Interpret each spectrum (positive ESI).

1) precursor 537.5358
114.956	5
124.082	3
191.940	3
281.298	19	C18H37N2+
282.280	100	C18H36NO+
282.328	5
283.284	17
284.290	3
299.306	30	C18H39N2O+
300.309	6
311.308	3
312.302	4
318.778	3
356.009	4
367.128	3
371.225	3
405.194	3
479.297	6
480.993	3
491.083	3
534.367	3
537.536	74	C34H69N2O2+ (precursor)
Assignment: Ion C34H69N2O2+, likely [M+H]+ of C34H68N2O2; structure open. This scan alone may not settle the call. (p = 0.93). Retention 627 s.
Possible structures for C34H68N2O2 [M+H]+ (probability): N-[2-(hexadecanoylamino)ethyl]hexadecanamide, CCCCCCCCCCCCCCCC(=O)NCCNC(=O)CCCCCCCCCCCCCCC 0.45; none of these 0.55

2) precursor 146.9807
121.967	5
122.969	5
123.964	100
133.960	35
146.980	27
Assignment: Likely inorganic or metal-containing ion. (p = 0.80). Retention 624 s.

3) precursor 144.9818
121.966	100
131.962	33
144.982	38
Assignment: Likely inorganic or metal-containing ion. (p = 0.80). Retention 625 s.

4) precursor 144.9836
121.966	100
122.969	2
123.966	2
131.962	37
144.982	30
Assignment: Tentative composition C5H2N2NaS+. This scan alone may not settle the call. Much of the strong signal is not assigned to this ion. Retention 627 s.

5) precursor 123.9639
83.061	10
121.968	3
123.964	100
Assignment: Likely inorganic or metal-containing ion. This scan alone may not settle the call. (p = 0.60). Retention 619 s.

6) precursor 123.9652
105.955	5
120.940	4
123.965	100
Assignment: Likely inorganic or metal-containing ion. This scan alone may not settle the call. (p = 0.51). Retention 627 s.

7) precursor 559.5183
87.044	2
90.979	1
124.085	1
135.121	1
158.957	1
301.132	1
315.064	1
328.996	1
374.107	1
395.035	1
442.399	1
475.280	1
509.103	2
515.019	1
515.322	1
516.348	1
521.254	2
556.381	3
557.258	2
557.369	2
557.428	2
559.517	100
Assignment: Tentative composition C34H68N2NaO2+. This ion alone may not settle the call. Retention 627 s.

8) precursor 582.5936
133.101	14
174.011	8
258.983	8
282.280	54	C18H36NO+
283.282	26
287.185	8
299.301	17
299.328	14
478.307	9
495.297	10
534.563	8
537.538	100	C34H69N2O2+ (C2H7N lost)
538.195	8
538.524	20
539.532	10
547.948	10
557.008	15
559.371	8
559.857	9
571.882	11
579.280	8
580.557	12
Assignment: Tentatively N-[2-(hexadecanoylamino)ethyl]octadecanamide, CCCCCCCCCCCCCCCCCC(=O)NCCNC(=O)CCCCCCCCCCCCCCC or a related isomer (C36H72N2O2, [M+NH4]+). This scan alone may not settle the call. (p = 0.67). Retention 629 s.
Possible structures for C36H72N2O2 [M+NH4]+ (probability): N-[2-(hexadecanoylamino)ethyl]octadecanamide, CCCCCCCCCCCCCCCCCC(=O)NCCNC(=O)CCCCCCCCCCCCCCC 0.67; none of these 0.33

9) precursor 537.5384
165.091	4
169.054	4
170.958	4
174.881	4
212.182	4
276.098	4
281.298	6	C18H37N2+
282.227	8
282.280	100	C18H36NO+
283.284	31
284.285	5
290.798	4
299.308	20	C18H39N2O+
302.305	6	C18H40NO2+
337.134	7
363.784	7
398.793	5
452.983	5
467.838	6
534.467	4
535.311	8
537.535	27	C34H69N2O2+ (precursor)
Assignment: Tentatively N-[2-(hexadecanoylamino)ethyl]hexadecanamide, CCCCCCCCCCCCCCCC(=O)NCCNC(=O)CCCCCCCCCCCCCCC or a related isomer (C34H68N2O2, [M+H]+). (p = 0.68). Retention 626 s.
Possible structures for C34H68N2O2 [M+H]+ (probability): N-[2-(hexadecanoylamino)ethyl]hexadecanamide, CCCCCCCCCCCCCCCC(=O)NCCNC(=O)CCCCCCCCCCCCCCC 0.68; none of these 0.32

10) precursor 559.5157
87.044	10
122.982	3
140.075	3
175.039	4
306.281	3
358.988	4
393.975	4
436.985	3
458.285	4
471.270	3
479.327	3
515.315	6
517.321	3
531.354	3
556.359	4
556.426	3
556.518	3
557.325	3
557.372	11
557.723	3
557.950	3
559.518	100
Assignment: Tentative composition C34H68N2NaO2+. This ion alone may not settle the call. Retention 626 s.

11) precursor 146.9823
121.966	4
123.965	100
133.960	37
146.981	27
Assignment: Likely inorganic or metal-containing ion. (p = 0.80). Retention 629 s.

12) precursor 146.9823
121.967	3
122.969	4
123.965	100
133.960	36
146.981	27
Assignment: Likely inorganic or metal-containing ion. (p = 0.80). Retention 628 s.

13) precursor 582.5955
117.090	7
145.091	8
216.097	8
226.121	7
241.010	8
249.819	7
281.294	20	C18H37N2+
282.281	100	C18H36NO+
283.278	9
291.200	6
298.311	7	C19H40NO+
299.310	27
332.177	8
341.203	7
449.306	8
461.267	7
537.488	18
537.550	45
538.547	7
559.868	6
579.364	9
580.556	10
Assignment: Tentative composition C36H76N3O2+. This scan alone may not settle the call. (p = 0.69). Retention 629 s.
Possible structures for C36H72N2O2 [M+NH4]+ (probability): N-[2-(hexadecanoylamino)ethyl]octadecanamide, CCCCCCCCCCCCCCCCCC(=O)NCCNC(=O)CCCCCCCCCCCCCCC 0.30; none of these 0.70

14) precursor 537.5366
254.252	4
281.297	15	C18H37N2+
282.279	100	C18H36NO+
283.281	17
284.282	3
291.831	2
299.304	20
300.307	5
311.306	2
535.315	3
537.534	37	C34H69N2O2+ (precursor)
Assignment: Ion C34H69N2O2+, likely [M+H]+ of C34H68N2O2; structure open. This scan alone may not settle the call. (p = 0.93). Retention 628 s.
Possible structures for C34H68N2O2 [M+H]+ (probability): N-[2-(hexadecanoylamino)ethyl]hexadecanamide, CCCCCCCCCCCCCCCC(=O)NCCNC(=O)CCCCCCCCCCCCCCC 0.45; none of these 0.55

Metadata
Organism: Homo sapiens
Acquired on: maXis
Study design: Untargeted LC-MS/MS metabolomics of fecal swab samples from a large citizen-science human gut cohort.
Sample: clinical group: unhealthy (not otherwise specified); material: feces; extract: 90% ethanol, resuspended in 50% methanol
Project: AmericanGut3K dataset
Repository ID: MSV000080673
